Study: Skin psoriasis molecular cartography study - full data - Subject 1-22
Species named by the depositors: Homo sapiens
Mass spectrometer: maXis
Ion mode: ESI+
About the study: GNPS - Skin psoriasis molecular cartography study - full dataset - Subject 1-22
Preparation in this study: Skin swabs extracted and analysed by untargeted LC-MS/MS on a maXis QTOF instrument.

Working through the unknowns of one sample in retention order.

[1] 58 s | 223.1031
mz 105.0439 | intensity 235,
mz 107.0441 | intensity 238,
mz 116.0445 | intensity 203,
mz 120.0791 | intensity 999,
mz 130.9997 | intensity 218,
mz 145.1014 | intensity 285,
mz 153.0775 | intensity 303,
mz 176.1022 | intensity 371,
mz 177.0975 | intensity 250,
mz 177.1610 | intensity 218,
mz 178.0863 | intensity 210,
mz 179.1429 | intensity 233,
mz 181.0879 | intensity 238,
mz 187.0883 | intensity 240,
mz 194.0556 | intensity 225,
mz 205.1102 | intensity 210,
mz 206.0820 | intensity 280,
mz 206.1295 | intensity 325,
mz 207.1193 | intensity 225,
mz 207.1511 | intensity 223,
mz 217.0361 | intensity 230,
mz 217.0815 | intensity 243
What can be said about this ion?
Mass differences fit CH2O2 to 177.0975. Fragments with one fitting formula: 145.1014 C11H13+.

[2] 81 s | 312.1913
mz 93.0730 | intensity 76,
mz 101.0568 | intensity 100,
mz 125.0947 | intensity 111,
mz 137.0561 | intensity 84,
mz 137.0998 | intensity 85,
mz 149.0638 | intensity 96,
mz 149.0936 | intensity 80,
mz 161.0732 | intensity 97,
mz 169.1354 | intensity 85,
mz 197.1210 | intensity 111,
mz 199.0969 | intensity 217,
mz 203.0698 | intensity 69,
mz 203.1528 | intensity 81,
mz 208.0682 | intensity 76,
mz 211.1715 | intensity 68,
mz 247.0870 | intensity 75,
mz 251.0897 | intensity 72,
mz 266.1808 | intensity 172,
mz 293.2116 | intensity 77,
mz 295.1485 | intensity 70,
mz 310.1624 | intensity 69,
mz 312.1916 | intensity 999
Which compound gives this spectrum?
No annotation.

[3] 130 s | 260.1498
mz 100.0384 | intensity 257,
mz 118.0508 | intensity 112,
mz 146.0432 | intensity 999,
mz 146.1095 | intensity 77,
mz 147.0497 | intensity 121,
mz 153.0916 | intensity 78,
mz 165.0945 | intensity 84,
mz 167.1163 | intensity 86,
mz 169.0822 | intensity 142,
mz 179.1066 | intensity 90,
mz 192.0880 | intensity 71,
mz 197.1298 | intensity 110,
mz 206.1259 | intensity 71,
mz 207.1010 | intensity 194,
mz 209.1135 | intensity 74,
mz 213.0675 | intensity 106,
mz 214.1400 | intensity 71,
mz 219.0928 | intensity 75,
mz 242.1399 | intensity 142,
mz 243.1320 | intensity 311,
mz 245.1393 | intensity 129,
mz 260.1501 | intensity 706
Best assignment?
Mass differences fit H2O to 242.1399. Fragments with one fitting formula: 153.0916 C9H13O2+.

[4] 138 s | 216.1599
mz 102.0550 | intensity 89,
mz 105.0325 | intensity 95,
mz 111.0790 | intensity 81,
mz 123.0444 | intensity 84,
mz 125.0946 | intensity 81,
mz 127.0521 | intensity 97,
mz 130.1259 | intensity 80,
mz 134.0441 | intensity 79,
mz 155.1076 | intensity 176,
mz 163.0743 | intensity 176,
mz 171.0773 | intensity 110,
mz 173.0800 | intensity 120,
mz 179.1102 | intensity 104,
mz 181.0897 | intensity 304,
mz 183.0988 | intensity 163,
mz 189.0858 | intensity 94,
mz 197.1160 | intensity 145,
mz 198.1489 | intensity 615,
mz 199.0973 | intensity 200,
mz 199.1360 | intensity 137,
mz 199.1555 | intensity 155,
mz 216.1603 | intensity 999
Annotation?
Composition C11H22NO3+; not identified further.

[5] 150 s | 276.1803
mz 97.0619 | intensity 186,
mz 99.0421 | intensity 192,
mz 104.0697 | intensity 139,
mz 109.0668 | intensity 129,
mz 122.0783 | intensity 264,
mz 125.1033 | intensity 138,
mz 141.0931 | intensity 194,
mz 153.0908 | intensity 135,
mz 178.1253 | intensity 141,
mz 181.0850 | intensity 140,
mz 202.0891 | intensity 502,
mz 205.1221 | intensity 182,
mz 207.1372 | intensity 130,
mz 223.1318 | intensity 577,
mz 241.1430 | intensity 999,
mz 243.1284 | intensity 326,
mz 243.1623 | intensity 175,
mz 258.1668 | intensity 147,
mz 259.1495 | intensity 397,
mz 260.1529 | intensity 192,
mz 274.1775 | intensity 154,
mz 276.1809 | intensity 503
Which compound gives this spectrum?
Composition C13H26NO5+; not identified further. Much of the strong signal is not assigned to this ion.

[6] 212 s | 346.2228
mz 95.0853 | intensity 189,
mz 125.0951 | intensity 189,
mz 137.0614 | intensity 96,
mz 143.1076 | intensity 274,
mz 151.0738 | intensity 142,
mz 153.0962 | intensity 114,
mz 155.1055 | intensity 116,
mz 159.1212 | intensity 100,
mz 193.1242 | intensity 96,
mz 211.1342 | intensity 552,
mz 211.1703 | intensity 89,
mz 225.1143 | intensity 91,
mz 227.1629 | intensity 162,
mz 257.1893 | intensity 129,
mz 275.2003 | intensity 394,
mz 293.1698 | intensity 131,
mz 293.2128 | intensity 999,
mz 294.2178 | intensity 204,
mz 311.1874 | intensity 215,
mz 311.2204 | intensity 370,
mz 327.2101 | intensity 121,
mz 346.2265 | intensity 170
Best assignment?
Fragments with one fitting formula: 143.1076 C8H15O2+, 95.0853 C7H11+.

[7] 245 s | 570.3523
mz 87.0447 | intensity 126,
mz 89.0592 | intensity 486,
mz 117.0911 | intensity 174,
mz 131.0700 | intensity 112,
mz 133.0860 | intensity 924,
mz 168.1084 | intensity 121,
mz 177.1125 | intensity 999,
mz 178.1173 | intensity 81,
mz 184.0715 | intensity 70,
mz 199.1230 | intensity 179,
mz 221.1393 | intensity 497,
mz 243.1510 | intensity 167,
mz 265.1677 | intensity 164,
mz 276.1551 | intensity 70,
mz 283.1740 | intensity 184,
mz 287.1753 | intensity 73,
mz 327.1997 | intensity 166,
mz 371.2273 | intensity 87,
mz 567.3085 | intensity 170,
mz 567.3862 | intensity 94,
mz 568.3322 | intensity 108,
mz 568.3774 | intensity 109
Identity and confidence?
Fragments with one fitting formula: 133.0860 C6H13O3+, 117.0911 C6H13O2+, 89.0592 C4H9O2+, 87.0447 C4H7O2+.

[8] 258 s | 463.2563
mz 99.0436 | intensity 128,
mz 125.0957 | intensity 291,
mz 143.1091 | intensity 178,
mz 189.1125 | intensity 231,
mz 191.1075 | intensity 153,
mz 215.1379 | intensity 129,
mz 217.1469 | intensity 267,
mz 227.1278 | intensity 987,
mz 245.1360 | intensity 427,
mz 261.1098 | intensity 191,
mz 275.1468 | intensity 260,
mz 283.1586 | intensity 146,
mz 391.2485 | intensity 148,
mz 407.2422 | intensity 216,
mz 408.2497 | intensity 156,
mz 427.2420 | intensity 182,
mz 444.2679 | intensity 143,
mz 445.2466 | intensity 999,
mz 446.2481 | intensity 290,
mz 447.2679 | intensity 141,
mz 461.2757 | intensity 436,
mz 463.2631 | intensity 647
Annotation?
Mass differences fit H2O to 445.2466.
